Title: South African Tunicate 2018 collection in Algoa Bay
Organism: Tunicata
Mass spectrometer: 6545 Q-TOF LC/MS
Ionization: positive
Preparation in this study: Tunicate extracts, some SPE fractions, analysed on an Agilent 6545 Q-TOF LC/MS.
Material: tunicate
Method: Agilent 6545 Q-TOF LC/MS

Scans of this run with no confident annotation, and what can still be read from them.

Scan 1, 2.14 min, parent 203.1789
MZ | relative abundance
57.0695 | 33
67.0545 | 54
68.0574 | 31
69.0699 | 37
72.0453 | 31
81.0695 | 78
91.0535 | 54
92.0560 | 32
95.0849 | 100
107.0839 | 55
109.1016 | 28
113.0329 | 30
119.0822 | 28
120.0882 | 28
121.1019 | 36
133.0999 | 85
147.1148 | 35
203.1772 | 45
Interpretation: Ion formula C15H23+; adduct and structure open.

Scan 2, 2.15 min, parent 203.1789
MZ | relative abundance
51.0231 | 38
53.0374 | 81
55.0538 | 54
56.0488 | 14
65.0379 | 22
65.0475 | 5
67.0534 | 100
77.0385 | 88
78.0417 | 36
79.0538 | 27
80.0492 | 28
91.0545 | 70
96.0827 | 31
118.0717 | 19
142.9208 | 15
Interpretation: Tentative composition C15H23+. A better scan would help confirm this.
Peak assignments: m/z 51.0231 C4H3+; m/z 55.0538 C4H7+; m/z 65.0379 C5H5+; m/z 67.0534 C5H7+; m/z 77.0385 C6H5+; m/z 79.0538 C6H7+; m/z 91.0545 C7H7+

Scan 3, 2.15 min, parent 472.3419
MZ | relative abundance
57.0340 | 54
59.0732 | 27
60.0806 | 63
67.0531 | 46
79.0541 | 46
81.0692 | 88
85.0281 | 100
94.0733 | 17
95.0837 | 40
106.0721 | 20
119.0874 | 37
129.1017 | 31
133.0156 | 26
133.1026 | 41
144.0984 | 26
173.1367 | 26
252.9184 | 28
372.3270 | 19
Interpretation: Tentative composition C29H46NO4+.
Peak assignments: m/z 57.0340 C3H5O+; m/z 60.0806 C3H10N+; m/z 79.0541 C6H7+; m/z 81.0692 C6H9+; m/z 85.0281 C4H5O2+; m/z 372.3270 C25H42NO+

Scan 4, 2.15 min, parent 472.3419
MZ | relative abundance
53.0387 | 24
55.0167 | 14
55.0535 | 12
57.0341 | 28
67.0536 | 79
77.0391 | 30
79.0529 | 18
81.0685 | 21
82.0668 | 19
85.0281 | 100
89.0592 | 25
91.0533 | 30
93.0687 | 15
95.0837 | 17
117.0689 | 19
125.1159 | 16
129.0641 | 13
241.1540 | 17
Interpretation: Tentative composition C29H46NO4+.
Peak assignments: m/z 53.0387 C4H5+; m/z 55.0535 C4H7+; m/z 57.0341 C3H5O+; m/z 67.0536 C5H7+; m/z 77.0391 C6H5+; m/z 85.0281 C4H5O2+; m/z 91.0533 C7H7+; m/z 117.0689 C9H9+

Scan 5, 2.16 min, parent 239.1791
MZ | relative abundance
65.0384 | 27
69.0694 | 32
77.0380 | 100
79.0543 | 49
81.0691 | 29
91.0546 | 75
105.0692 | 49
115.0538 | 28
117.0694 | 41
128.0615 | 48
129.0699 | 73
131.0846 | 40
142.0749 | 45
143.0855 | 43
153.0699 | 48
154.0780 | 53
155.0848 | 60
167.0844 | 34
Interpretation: Tentative composition C18H23+.
Peak assignments: m/z 65.0384 C5H5+; m/z 69.0694 C5H9+; m/z 77.0380 C6H5+; m/z 79.0543 C6H7+; m/z 81.0691 C6H9+; m/z 91.0546 C7H7+; m/z 105.0692 C8H9+; m/z 115.0538 C9H7+; m/z 117.0694 C9H9+; m/z 128.0615 C10H8+•; m/z 129.0699 C10H9+; m/z 131.0846 C10H11+; m/z 143.0855 C11H11+; m/z 153.0699 C12H9+; m/z 154.0780 C12H10+•; m/z 155.0848 C12H11+

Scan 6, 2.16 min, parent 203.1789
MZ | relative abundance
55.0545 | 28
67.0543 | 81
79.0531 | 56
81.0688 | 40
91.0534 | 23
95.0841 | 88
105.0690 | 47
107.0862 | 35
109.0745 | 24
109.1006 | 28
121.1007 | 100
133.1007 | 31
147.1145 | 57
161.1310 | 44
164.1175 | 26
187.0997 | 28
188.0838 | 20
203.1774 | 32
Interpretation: Ion formula C15H23+; adduct and structure open. A better scan would help confirm this.

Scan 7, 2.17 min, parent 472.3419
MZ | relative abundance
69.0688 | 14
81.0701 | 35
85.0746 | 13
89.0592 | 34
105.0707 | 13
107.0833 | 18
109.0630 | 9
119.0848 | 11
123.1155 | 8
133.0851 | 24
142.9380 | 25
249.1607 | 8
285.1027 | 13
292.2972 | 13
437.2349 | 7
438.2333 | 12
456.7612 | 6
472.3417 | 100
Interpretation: Tentative composition C29H46NO4+.

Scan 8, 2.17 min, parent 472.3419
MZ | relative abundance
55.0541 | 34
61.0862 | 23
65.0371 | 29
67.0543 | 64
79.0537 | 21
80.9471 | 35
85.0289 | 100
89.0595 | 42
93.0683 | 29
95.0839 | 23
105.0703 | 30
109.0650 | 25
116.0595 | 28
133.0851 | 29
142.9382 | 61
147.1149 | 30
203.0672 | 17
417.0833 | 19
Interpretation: Tentative composition C29H46NO4+.
Peak assignments: m/z 55.0541 C4H7+; m/z 67.0543 C5H7+; m/z 79.0537 C6H7+; m/z 85.0289 C4H5O2+; m/z 105.0703 C8H9+; m/z 109.0650 C7H9O+

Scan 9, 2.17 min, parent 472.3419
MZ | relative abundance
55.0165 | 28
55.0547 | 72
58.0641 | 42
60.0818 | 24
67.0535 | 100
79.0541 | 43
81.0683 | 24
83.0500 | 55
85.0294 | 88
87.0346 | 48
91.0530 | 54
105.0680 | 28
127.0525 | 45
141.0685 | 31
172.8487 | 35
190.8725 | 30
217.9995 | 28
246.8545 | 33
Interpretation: Tentative composition C29H46NO4+.

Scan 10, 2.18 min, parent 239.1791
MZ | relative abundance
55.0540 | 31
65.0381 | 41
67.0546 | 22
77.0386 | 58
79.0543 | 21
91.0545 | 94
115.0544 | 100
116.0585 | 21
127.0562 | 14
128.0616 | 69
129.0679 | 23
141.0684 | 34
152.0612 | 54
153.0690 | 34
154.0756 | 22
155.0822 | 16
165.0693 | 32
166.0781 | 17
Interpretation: Tentative composition C18H23+.
Peak assignments: m/z 55.0540 C4H7+; m/z 65.0381 C5H5+; m/z 67.0546 C5H7+; m/z 77.0386 C6H5+; m/z 79.0543 C6H7+; m/z 91.0545 C7H7+; m/z 115.0544 C9H7+; m/z 128.0616 C10H8+•; m/z 153.0690 C12H9+

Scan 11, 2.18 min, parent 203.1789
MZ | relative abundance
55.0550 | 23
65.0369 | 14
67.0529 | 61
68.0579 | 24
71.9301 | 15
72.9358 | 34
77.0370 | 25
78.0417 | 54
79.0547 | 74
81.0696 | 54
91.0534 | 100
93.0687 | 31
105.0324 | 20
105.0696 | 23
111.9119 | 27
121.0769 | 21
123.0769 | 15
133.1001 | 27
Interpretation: Tentative composition C15H23+.

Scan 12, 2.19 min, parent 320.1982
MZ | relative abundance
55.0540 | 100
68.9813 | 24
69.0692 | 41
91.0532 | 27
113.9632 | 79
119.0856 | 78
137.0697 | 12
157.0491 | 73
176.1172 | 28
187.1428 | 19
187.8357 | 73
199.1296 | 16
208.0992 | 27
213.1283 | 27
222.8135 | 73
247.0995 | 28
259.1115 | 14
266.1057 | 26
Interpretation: Small ions: 119.0856 C9H11+, 69.0692 C5H9+, 55.0540 C4H7+. No formula scored well. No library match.

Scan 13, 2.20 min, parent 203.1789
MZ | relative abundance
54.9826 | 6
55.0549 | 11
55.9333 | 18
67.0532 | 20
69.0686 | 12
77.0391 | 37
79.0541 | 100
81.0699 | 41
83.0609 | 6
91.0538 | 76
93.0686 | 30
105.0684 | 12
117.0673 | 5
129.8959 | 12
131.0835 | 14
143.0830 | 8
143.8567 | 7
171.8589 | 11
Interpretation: Ion formula C15H23+; adduct and structure open. A better scan would help confirm this.
Peak assignments: m/z 55.0549 C4H7+; m/z 67.0532 C5H7+; m/z 77.0391 C6H5+; m/z 79.0541 C6H7+; m/z 81.0699 C6H9+; m/z 91.0538 C7H7+

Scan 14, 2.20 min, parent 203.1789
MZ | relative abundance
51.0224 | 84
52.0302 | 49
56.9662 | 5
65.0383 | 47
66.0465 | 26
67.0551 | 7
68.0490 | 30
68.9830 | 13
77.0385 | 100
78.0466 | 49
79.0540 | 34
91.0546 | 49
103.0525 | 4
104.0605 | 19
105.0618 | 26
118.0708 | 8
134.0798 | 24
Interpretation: Tentative composition C15H23+.
Peak assignments: m/z 51.0224 C4H3+; m/z 65.0383 C5H5+; m/z 67.0551 C5H7+; m/z 77.0385 C6H5+; m/z 78.0466 C6H6+•; m/z 79.0540 C6H7+; m/z 91.0546 C7H7+

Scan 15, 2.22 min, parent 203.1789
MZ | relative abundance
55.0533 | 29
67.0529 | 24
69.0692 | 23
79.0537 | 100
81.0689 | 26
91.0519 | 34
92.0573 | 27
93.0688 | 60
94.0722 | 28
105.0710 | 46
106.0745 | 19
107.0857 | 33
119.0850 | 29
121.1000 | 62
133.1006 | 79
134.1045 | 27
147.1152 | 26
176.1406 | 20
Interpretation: Ion formula C15H23+; adduct and structure open.

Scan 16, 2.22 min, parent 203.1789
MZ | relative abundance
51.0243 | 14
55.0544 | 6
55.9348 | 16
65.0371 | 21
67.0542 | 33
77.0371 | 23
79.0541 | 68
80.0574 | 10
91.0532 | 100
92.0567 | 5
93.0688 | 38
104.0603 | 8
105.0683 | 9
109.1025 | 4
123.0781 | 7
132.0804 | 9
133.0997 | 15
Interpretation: Tentative composition C15H23+. A better scan would help confirm this.
Peak assignments: m/z 55.0544 C4H7+; m/z 67.0542 C5H7+; m/z 79.0541 C6H7+; m/z 91.0532 C7H7+

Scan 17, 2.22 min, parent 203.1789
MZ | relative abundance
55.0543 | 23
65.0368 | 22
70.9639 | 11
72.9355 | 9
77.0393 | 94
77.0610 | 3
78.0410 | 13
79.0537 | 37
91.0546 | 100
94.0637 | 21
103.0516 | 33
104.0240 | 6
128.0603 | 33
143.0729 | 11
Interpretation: Ion formula C15H23+; adduct and structure open. A better scan would help confirm this.
Peak assignments: m/z 55.0543 C4H7+; m/z 77.0393 C6H5+; m/z 79.0537 C6H7+; m/z 91.0546 C7H7+

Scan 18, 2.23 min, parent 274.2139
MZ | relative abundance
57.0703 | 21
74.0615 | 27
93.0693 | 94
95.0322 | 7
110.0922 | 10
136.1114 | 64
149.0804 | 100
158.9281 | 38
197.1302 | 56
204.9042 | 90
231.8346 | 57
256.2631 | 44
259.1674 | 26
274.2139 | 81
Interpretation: Small ions: 136.1114 C9H14N+, 93.0693 C7H9+, 57.0703 C4H9+. No formula scored well. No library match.

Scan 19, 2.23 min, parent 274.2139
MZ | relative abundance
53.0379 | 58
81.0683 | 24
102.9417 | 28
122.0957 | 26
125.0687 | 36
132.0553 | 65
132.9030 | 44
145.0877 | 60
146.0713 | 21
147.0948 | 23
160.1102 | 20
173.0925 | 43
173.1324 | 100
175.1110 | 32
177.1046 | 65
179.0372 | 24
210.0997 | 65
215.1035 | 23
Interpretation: Small ions: 122.0957 C8H12N+, 53.0379 C4H5+. No formula scored well. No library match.

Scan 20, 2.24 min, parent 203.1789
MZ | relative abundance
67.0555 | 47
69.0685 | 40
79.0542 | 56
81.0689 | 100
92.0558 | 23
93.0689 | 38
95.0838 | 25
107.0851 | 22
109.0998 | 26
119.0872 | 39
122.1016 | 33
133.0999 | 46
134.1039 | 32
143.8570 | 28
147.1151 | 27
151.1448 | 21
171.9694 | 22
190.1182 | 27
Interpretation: Precursor loses C4H8 to 147.1151. Small ions: 107.0851 C8H11+, 93.0689 C7H9+, 81.0689 C6H9+, 79.0542 C6H7+. No formula scored well. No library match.

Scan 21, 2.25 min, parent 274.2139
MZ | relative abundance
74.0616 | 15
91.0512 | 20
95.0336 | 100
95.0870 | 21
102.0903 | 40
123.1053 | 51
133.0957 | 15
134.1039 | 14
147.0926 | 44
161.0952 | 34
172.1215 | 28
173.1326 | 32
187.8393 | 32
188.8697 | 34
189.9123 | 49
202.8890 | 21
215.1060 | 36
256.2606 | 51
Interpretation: No formula scored well. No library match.

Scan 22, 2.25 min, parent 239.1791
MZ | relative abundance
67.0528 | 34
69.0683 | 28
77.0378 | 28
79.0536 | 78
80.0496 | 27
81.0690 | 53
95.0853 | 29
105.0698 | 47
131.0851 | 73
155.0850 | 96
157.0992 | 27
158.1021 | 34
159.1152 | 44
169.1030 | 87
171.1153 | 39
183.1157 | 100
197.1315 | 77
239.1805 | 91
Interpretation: Tentative composition C18H23+.
Peak assignments: m/z 77.0378 C6H5+; m/z 79.0536 C6H7+; m/z 81.0690 C6H9+; m/z 95.0853 C7H11+; m/z 105.0698 C8H9+; m/z 131.0851 C10H11+; m/z 155.0850 C12H11+; m/z 183.1157 C14H15+; m/z 197.1315 C15H17+; m/z 239.1805 precursor

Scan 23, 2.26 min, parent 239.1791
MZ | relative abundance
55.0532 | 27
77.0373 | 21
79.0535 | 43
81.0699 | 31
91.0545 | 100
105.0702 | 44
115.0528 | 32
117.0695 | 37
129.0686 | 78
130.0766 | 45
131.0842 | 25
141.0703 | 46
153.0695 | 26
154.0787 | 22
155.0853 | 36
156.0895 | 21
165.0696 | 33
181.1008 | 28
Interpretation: Tentative composition C18H23+.
Peak assignments: m/z 79.0535 C6H7+; m/z 81.0699 C6H9+; m/z 91.0545 C7H7+; m/z 105.0702 C8H9+; m/z 117.0695 C9H9+; m/z 141.0703 C11H9+; m/z 153.0695 C12H9+; m/z 155.0853 C12H11+; m/z 181.1008 C14H13+

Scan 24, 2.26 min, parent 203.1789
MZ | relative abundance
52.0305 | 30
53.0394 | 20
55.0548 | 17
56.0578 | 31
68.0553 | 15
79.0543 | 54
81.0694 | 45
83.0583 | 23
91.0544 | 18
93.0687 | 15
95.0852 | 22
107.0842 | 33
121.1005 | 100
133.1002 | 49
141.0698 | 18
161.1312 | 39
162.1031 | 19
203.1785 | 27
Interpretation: C15H23+; most likely C15H24O as [M+H-H2O]+. No structure assigned. A better scan would help confirm this.
Possible structures for C15H24O [M+H-H2O]+ (probability): CC1CCCC2(C)CC=C(C(C)(C)O)C=C12 7%; Cyperol, C=C(C)C1CCC2(C)CCC(O)C(C)=C2C1 3%; other 90%
Peak assignments: m/z 53.0394 C4H5+; m/z 55.0548 C4H7+; m/z 79.0543 C6H7+; m/z 81.0694 C6H9+; m/z 91.0544 C7H7+; m/z 95.0852 C7H11+; m/z 121.1005 C9H13+; m/z 133.1002 C10H13+; m/z 203.1785 precursor

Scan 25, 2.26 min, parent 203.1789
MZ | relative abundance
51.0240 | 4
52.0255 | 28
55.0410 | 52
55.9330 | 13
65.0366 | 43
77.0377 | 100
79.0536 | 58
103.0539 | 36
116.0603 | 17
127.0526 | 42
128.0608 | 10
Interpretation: Tentative composition C15H23+. Some main peaks are unassigned, so the spectrum may be mixed.
